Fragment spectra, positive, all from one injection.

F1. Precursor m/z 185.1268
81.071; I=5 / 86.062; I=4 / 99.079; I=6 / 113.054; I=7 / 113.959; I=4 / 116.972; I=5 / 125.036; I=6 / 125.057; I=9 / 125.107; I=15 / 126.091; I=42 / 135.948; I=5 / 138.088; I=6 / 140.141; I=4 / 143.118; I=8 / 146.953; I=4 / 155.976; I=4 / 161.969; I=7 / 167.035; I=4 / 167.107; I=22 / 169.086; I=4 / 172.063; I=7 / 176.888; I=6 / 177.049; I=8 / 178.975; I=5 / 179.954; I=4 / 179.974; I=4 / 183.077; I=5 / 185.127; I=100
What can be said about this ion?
Small ions: 126.091 C7H12NO+, 125.107 C7H13N2+. Observed at 0.8 min.

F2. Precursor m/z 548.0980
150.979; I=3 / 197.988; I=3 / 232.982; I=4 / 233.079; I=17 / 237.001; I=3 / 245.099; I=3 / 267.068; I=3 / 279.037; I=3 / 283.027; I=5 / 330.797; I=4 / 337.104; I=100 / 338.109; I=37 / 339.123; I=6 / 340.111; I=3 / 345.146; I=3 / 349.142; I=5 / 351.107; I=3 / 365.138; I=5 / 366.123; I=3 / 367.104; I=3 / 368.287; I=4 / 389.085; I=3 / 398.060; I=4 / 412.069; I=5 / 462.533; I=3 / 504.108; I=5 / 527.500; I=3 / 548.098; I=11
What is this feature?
Formula candidates: C23H27KNO10S+ (89% of fragment height). Observed at 1.6 min.

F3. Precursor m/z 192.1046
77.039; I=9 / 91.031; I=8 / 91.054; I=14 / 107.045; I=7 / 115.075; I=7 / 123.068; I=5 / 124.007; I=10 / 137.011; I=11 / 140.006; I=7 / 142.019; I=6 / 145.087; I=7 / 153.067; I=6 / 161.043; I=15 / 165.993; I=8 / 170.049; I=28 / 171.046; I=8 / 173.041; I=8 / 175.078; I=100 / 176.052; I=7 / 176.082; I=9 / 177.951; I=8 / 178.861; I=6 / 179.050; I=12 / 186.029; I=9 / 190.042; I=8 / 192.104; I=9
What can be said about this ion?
Mass differences fit NH3 to 175.078. Small ions: 77.039 C6H5+. Formula candidates: C8H18NO2S+ (28% of fragment height). Observed at 1.8 min.

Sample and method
Organism or sample type: Homo sapiens
Instrument: maXis
Material: feces
Dataset: Danone fermentation study
Repository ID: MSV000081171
